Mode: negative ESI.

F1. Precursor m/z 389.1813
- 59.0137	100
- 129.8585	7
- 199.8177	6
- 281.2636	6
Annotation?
Best ion formula, uncertain: C18H29O9-. The spectrum may be mixed. Elutes at 608 s. Collision energy 30.
Assigned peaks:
59.0137: C2H3O2-

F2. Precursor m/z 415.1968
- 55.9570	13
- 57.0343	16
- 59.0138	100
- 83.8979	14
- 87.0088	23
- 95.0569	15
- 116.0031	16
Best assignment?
Best ion formula, uncertain: C20H31O9-. The spectrum may be mixed. Elutes at 608 s. Collision energy 30.
Assigned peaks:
57.0343: C3H5O-
59.0138: C2H3O2-
87.0088: C3H3O3-

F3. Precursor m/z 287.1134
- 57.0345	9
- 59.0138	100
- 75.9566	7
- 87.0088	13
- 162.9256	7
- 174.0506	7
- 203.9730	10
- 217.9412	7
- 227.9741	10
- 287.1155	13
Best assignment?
Best ion formula, uncertain: C13H19O7-. Elutes at 608 s. Collision energy 30.
Assigned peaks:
57.0345: C3H5O-
59.0138: C2H3O2-
87.0088: C3H3O3-
287.1155: C13H19O7- (precursor)

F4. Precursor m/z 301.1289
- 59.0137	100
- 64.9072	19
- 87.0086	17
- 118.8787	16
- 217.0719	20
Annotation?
Best ion formula, uncertain: C14H21O7-. The spectrum may be mixed. Elutes at 608 s. Collision energy 30.
Assigned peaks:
59.0137: C2H3O2-
87.0086: C3H3O3-
217.0719: C9H13O6- (C5H8O lost)

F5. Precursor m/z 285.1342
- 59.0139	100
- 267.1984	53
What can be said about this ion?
The ion is C14H21O6-. This scan alone may not settle the call. The spectrum may be mixed. Elutes at 608 s. Collision energy 30.
Assigned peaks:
59.0139: C2H3O2-

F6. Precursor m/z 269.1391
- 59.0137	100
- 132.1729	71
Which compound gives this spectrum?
Best ion formula, uncertain: C14H21O5-. This scan alone may not settle the call. The spectrum may be mixed. Elutes at 608 s. Collision energy 30.
Assigned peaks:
59.0137: C2H3O2-

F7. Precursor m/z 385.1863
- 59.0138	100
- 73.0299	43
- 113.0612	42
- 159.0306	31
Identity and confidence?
Best ion formula, uncertain: C19H29O8-. The spectrum may be mixed. Elutes at 608 s. Collision energy 30.
Assigned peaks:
59.0138: C2H3O2-
73.0299: C3H5O2-
113.0612: C6H9O2-
159.0306: C6H7O5-

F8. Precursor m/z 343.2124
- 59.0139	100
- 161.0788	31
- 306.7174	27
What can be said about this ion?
Best ion formula, uncertain: C18H31O6-. The spectrum may be mixed. Elutes at 609 s. Collision energy 30.
Assigned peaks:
59.0139: C2H3O2-

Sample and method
Species: Caenorhabditis elegans
MS platform: Thermo Orbitrap ID-X Tribrid
Sample metadata: time: day 1 adult; medium: NGM plates with OP50, 51 mM NaCl; material: whole worms (day 1 adults); genotype: wild type; method: negative mode lipidomics, C18; sample source: C.Elegans tissue
Data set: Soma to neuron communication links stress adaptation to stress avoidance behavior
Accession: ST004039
